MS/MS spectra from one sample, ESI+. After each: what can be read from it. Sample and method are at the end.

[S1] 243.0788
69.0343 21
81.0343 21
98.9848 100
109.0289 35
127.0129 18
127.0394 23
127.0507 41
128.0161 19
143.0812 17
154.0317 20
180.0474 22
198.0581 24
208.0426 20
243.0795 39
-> Reads as iron adduct ion (FeC9H19N2O2+). A better scan would help confirm this. RT = 37 s

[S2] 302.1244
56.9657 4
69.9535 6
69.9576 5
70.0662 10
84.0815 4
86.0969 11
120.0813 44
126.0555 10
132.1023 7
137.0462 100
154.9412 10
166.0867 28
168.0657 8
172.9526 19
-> Fragments with one fitting formula: 126.0555 C6H8NO2+, 120.0813 C8H10N+, 86.0969 C5H12N+, 70.0662 C4H8N+. Candidate ion formulas, none certain: C14H24NO2S2+ (score 0.30, explains 59%). RT = 29 s

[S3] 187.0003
67.0551 6
81.0707 6
88.0221 8
98.9848 100 H4O4P+ (C3H4O3 lost)
109.1018 5
113.0003 12 CH6O4P+ (C2H2O3 lost)
116.9521 8
117.9600 4
118.9679 10
119.9757 9
134.9628 5
140.9951 52 C2H6O5P+ (CH2O2 lost)
163.9651 5
-> [M+H]+ of C3H7O7P; best candidate, uncertain: 3-phosphoglyceric acid, O=C(O)C(O)COP(=O)(O)O. Class: Organooxygen compounds. RT = 28 s.
Candidates for C3H7O7P [M+H]+, with the chance of each: 3-phosphoglyceric acid, O=C(O)C(O)COP(=O)(O)O, p=0.57 | 2-phosphoglyceric acid, O=C(O)C(CO)OP(=O)(O)O, p=0.15 | other, p=0.28

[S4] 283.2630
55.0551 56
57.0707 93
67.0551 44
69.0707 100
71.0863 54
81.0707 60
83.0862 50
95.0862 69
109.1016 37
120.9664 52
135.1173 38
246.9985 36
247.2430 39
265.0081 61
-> Precursor loses 2 H2O to 247.2430. Fragments with one fitting formula: 109.1016 C8H13+, 95.0862 C7H11+, 83.0862 C6H11+, 81.0707 C6H9+, 71.0863 C5H11+, 69.0707 C5H9+, 67.0551 C5H7+, 57.0707 C4H9+, 55.0551 C4H7+. RT = 34 s

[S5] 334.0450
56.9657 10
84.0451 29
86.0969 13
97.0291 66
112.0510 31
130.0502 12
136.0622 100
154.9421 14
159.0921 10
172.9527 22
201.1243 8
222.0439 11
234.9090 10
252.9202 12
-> Fragments with one fitting formula: 130.0502 C5H8NO3+, 112.0510 C4H6N3O+, 97.0291 C5H5O2+, 86.0969 C5H12N+, 84.0451 C4H6NO+. RT = 38 s

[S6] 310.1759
70.0659 100 C4H8N+
98.0607 16 C5H8NO+
116.0712 16 C5H10NO2+ (C10H14N2O2 lost)
121.0289 5 C7H5O2+ (C8H19N3O2 lost)
126.0553 11 C6H8NO2+ (C9H16N2O2 lost)
195.1137 9 C10H15N2O2+ (C5H9NO2 lost)
213.1239 47 C10H17N2O3+ (C5H7NO lost)
274.0927 6
310.1763 40 C15H24N3O4+ (precursor)
-> Likely Pro-Pro-Pro, O=C(O)C1CCCN1C(=O)C1CCCN1C(=O)C1CCCN1 or a close isomer (C15H23N3O4, [M+H]+). Class: Polypeptides. RT = 33 s.
Candidates for C15H23N3O4 [M+H]+, with the chance of each: Pro-Pro-Pro, O=C(O)C1CCCN1C(=O)C1CCCN1C(=O)C1CCCN1, p=0.78 | other, p=0.22

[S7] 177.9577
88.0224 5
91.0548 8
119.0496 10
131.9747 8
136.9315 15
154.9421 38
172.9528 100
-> Likely inorganic or metal-containing ion. RT = 36 s

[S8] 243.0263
69.0344 16 C4H5O+ (C2H7O7P lost)
81.0342 18 C5H5O+ (CH7O7P lost)
85.0291 16 C4H5O2+ (C2H7O6P lost)
98.9848 100 H4O4P+ (C6H8O4 lost)
109.0289 30 C6H5O2+ (H7O6P lost)
127.0128 10
127.0395 24 C6H7O3+ (H5O5P lost)
127.0506 25
128.0159 11
143.0817 11
154.0319 11
180.0474 12
198.0584 13
208.0427 10
-> [M+H-H2O]+ of C6H13O9P; a weak lead is Glucose 6-phosphate, O=P(O)(O)OCC1OC(O)C(O)C(O)C1O or something close to it. Class: Organooxygen compounds. RT = 35 s.
Candidates, with the chance of each: Glucose 6-phosphate, O=P(O)(O)OCC1OC(O)C(O)C(O)C1O as [M+H-H2O]+, p=0.13 | O=P1(O)OCC2OC(O)C(O)C(O)C2O1 as [M+H]+, p=0.05 | other, p=0.82

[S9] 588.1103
97.0290 14 C5H5O2+
136.0621 100
232.0833 4
348.0709 6
428.0373 16
-> Likely CCOC1OC(COP(=O)(O)OP(=O)(O)OCC2OC(n3cnc4c(N)ncnc43)C(O)C2O)C(O)C1O or a close isomer (C17H27N5O14P2, [M+H]+). Class: Purine nucleotides. RT = 26 s.
Candidates for C17H27N5O14P2 [M+H]+, with the chance of each: CCOC1OC(COP(=O)(O)OP(=O)(O)OCC2OC(n3cnc4c(N)ncnc43)C(O)C2O)C(O)C1O, p=0.70 | other, p=0.30

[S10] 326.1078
76.0400 22 C2H6NO2+
84.0451 36 C4H6NO+
86.0972 12 C5H12N+
97.0291 12 C5H5O2+
112.0511 59
121.0289 29 C7H5O2+
130.0505 15 C5H8NO3+ (C6H12O7 lost)
151.0397 12 C8H7O3+ (C3H13NO7 lost)
152.0570 100 C4H10NO5+ (C7H10O5 lost)
153.0410 14 C4H9O6+ (C7H11NO4 lost)
167.0343 18 C8H7O4+ (C3H13NO6 lost)
197.0452 19 C9H9O5+ (C2H11NO5 lost)
288.0385 13
290.0869 38
-> [M+H]+ of C11H19NO10; best candidate, uncertain: N-Glycolylneuraminic acid, O=C(CO)NC1C(O)CC(O)(C(=O)O)OC1C(O)C(O)CO. RT = 29 s.
Candidates for C11H19NO10 [M+H]+, with the chance of each: N-Glycolylneuraminic acid, O=C(CO)NC1C(O)CC(O)(C(=O)O)OC1C(O)C(O)CO, p=0.64 | O=C(CO)NC1C(O)CC(O)(C(=O)O)OC(C(O)CO)C1O, p=0.04 | O=C(CO)NC1(O)C(O)CC(C(=O)O)OC1C(O)C(O)CO, p=0.04 | other, p=0.28

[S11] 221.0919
90.0555 32 C3H8NO2+ (C8H5NO lost)
104.1075 17
108.0687 42 C6H8N2+•
130.0655 54 C9H8N+ (C2H5NO3 lost)
132.0448 35 C8H6NO+ (C3H7NO2 lost)
157.0765 45 C10H9N2+ (CH2O2 + H2O lost)
158.0604 66 C10H8NO+ (CH5NO2 lost)
175.0870 100 C10H11N2O+ (CH2O2 lost)
185.0826 49
186.0905 93
197.9519 34
203.0827 28 C11H11N2O2+ (H2O lost)
203.1107 16
221.0920 25 C11H13N2O3+ (precursor)
-> Best ion formula, uncertain: C11H13N2O3+. RT = 31 s.
Candidates for C11H12N2O3 [M+H]+, with the chance of each: Oxindolylalanine, NC(CC1C(=O)Nc2ccccc21)C(=O)O, p=0.30 | 2-amino-3-(3-hydroxyindol-3-yl)propanoic acid, NC(CC1(O)C=Nc2ccccc21)C(=O)O, p=0.04 | other, p=0.66

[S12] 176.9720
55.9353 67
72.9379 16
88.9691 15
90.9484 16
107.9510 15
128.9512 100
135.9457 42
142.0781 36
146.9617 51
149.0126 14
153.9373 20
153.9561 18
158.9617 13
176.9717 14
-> Likely inorganic or metal-containing ion. RT = 41 s

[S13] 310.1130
60.0451 6 C2H6NO+
70.0659 100 C4H8N+
84.0450 6 C4H6NO+
98.0606 14 C5H8NO+
116.0711 17 C5H10NO2+ (C6H10O7 lost)
121.0288 17 C7H5O2+ (C4H15NO7 lost)
126.0553 13 C6H8NO2+ (C5H12O7 lost)
130.0500 4 C5H8NO3+ (C6H12O6 lost)
167.0346 7 C8H7O4+ (C3H13NO5 lost)
195.1133 9
197.0453 6 C9H9O5+ (C2H11NO4 lost)
213.1238 42
274.0926 19 C11H16NO7+ (2 H2O lost)
292.1032 5 C11H18NO8+ (H2O lost)
-> Likely N-acetylneuraminate, CC(=O)NC1C(O)CC(O)(C(=O)O)OC1C(O)C(O)CO or a close isomer (C11H19NO9, [M+H]+). Class: Organooxygen compounds. RT = 29 s.
Candidates for C11H19NO9 [M+H]+, with the chance of each: Aceneuramic acid, CC(=O)NC(C(O)CC(=O)C(=O)O)C(O)C(O)C(O)CO, p=0.30 | N-acetylneuraminate, CC(=O)NC1C(O)CC(O)(C(=O)O)OC1C(O)C(O)CO, p=0.30 | 9-O-acetylneuraminic acid, CC(=O)OCC(O)C(O)C1OC(O)(C(=O)O)CC(O)C1N, p=0.07 | CC(=O)NC1C(O)CC(O)(C(=O)O)OC(C(O)CO)C1O, p=0.04 | CC(=O)NC1C(C(=O)O)OC(C(O)C(O)CO)C(O)C1O, p=0.04 | other, p=0.25

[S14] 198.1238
60.0817 25 C3H10N+ protonated trimethylamine
68.0502 6 C4H6N+ (C5H10N2O2 lost)
95.0610 100 C5H7N2+ (C4H9NO2 lost)
100.1127 10 C6H14N+ (C3H2N2O2 lost)
154.1342 38 C8H16N3+ (CO2 lost)
198.1249 14 C9H16N3O2+ (precursor)
-> [M+H]+ of C9H15N3O2, probably Hercynine, C[N+](C)(C)C(Cc1cnc[nH]1)C(=O)[O-]. Class: Carboxylic acids and derivatives. RT = 28 s.
Candidates for C9H15N3O2 [M+H]+, with the chance of each: Hercynine, C[N+](C)(C)C(Cc1cnc[nH]1)C(=O)[O-], p=0.70 | other, p=0.30

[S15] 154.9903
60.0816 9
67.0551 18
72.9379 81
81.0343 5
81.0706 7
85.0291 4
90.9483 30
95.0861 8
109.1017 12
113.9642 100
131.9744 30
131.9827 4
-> Likely inorganic or metal-containing ion. RT = 36 s

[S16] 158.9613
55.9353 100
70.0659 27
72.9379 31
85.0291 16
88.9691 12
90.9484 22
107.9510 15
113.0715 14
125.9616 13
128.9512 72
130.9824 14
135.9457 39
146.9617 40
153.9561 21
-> Likely inorganic or metal-containing ion. RT = 32 s

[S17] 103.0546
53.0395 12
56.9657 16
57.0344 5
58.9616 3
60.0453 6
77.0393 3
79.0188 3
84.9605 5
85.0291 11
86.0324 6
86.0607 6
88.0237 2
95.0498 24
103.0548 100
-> The ion is C8H7+. A better scan would help confirm this. RT = 39 s

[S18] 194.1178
58.0660 24 C3H8N+ (C8H8O2 lost)
107.0497 14 C7H7O+ (C4H9NO lost)
135.0445 85 C8H7O2+ (C3H9N lost)
141.9711 4
170.9146 20
170.9736 4
188.9251 43
194.1180 100 C11H16NO2+ (precursor)
-> [M]+ of C11H16NO2; a weak lead is (4-carboxyphenyl)methyl-trimethylazanium, C[N+](C)(C)Cc1ccc(C(=O)O)cc1 or something close to it. RT = 39 s.
Candidates for C11H16NO2 [M]+, with the chance of each: (4-carboxyphenyl)methyl-trimethylazanium, C[N+](C)(C)Cc1ccc(C(=O)O)cc1, p=0.46 | (3-carboxyphenyl)methyl-trimethylazanium, C[N+](C)(C)Cc1cccc(C(=O)O)c1, p=0.03 | other, p=0.51

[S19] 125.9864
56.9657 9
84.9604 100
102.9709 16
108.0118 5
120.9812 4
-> Reads as calcium adduct ion (CaC3H4NO2+). RT = 42 s

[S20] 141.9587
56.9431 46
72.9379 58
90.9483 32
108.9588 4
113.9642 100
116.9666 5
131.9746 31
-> Likely inorganic or metal-containing ion. RT = 41 s

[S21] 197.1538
55.0551 32 C4H7+ (C8H14O2 lost)
67.0551 42 C5H7+ (C7H14O2 lost)
71.0500 28 C4H7O+ (C8H14O lost)
79.0550 27 C6H7+ (C6H14O2 lost)
81.0706 67 C6H9+ (C6H12O2 lost)
85.0291 53 C4H5O2+ (C8H16 lost)
91.0549 29 C7H7+ (C5H14O2 lost)
95.0862 84 C7H11+ (C5H10O2 lost)
105.0703 31 C8H9+ (C4H12O2 lost)
109.1019 31 C8H13+ (C4H8O2 lost)
127.0128 96
140.9918 36
153.0283 100
172.9530 30
-> The ion is C12H21O2+. RT = 43 s

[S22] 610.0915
97.0290 52 C5H5O2+
120.9668 13
136.0621 26
158.0441 9
198.9777 7 C5H5NaO5P+
200.9331 100
216.9871 28
250.0939 75
296.9538 29
314.9654 12
361.0075 16
370.0537 14
450.0182 34
610.0926 13 C17H27N5NaO14P2+ (precursor)
-> The ion is C17H27N5NaO14P2+. Class: Purine nucleotides. RT = 30 s

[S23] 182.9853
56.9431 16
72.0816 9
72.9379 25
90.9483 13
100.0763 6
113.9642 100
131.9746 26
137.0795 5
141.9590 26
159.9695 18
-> Likely inorganic or metal-containing ion. RT = 33 s

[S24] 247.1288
72.0816 100 C4H10N+ (C6H9NO5 lost)
84.0451 68 C4H6NO+ (C6H13NO4 lost)
86.0972 30 C5H12N+ (C5H7NO5 lost)
88.0400 16 C3H6NO2+ (C7H13NO3 lost)
91.0551 12 C7H7+ (C3H12N2O5 lost)
95.0863 12 C7H11+ (C3H8N2O5 lost)
98.9848 27
118.0868 76 C5H12NO2+ (C5H7NO3 lost)
121.1016 12 C9H13+ (CH6N2O5 lost)
130.0505 15 C5H8NO3+ (C5H11NO2 lost)
132.1023 13 C6H14NO2+ (C4H5NO3 lost)
175.0747 16
184.0979 18 C9H14NO3+ (CH5NO2 lost)
201.1245 16 C9H17N2O3+ (CH2O2 lost)
-> [M+H]+ of C10H18N2O5; best candidate, uncertain: gamma-glutamylvaline, CC(C)C(NC(=O)CCC(N)C(=O)O)C(=O)O. Class: Carboxylic acids and derivatives. RT = 40 s.
Candidates for C10H18N2O5 [M+H]+, with the chance of each: gamma-glutamylvaline, CC(C)C(NC(=O)CCC(N)C(=O)O)C(=O)O, p=0.51 | 2-amino-5-[[(1S)-1-carboxybutyl]amino]-5-oxopentanoic acid, CCCC(NC(=O)CCC(N)C(=O)O)C(=O)O, p=0.05 | H-glu-val-oh, CC(C)C(NC(=O)C(N)CCC(=O)O)C(=O)O, p=0.03 | other, p=0.41

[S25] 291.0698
120.0814 13 C8H10N+ (C2H2N3NaO5 lost)
159.0281 100 C5H4N4NaO+ (C5H8O4 lost)
196.9335 5
233.1548 6
249.1854 33
267.8836 22
285.8956 9
291.0705 20 C10H12N4NaO5+ (precursor)
-> [M+Na]+ of C10H12N4O5, probably Inosine, O=c1nc[nH]c2c1ncn2C1OC(CO)C(O)C1O. Class: Purine nucleosides. RT = 39 s.
Candidates for C10H12N4O5 [M+Na]+, with the chance of each: Inosine, O=c1nc[nH]c2c1ncn2C1OC(CO)C(O)C1O, p=0.77 | Allopurinol riboside, OCC1OC(n2ncc3c(O)ncnc32)C(O)C1O, p=0.04 | other, p=0.19

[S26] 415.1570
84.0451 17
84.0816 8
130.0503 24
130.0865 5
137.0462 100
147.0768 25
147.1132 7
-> Candidate ion formulas, none certain: C15H23N6O8+ (score 0.54, explains 92%). If right, neutral C15H22N6O8, [M+H]+. Assuming C15H23N6O8+: main product ions: 147.1132 C6H15N2O2+, 147.0768 C5H11N2O3+, 137.0462 C5H5N4O+, 130.0865 C6H12NO2+, 130.0503 C5H8NO3+, 84.0816 C5H10N+, 84.0451 C4H6NO+. RT = 27 s

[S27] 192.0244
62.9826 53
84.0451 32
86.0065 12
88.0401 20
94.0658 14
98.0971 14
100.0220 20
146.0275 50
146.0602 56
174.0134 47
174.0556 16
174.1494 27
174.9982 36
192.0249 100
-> Precursor loses NH3 to 174.9982, C5H7NO3 to 62.9826. RT = 25 s

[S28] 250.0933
56.9657 10
87.0448 7 C4H7O2+ (C6H5N5O lost)
136.0622 100 C5H6N5+ (C5H6O3 lost)
222.0444 13
240.0545 6
250.0937 22 C10H12N5O3+ (precursor)
-> Best ion formula, uncertain: C10H12N5O3+. Another ion of the same compound would help confirm this. RT = 34 s

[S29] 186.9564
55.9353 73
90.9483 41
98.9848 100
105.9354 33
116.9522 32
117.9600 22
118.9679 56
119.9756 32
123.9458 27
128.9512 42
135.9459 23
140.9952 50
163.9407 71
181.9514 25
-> Likely inorganic or metal-containing ion. RT = 44 s

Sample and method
Species: Mus musculus
Instrument: Q Exactive Plus
Health: influenza
Material: lung tissue
Method: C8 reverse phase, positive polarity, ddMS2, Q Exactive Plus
Treatment: influenza A virus infection
Extract: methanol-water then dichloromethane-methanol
Latitude and longitude as deposited: 35.19 N, 97.44 W
Project: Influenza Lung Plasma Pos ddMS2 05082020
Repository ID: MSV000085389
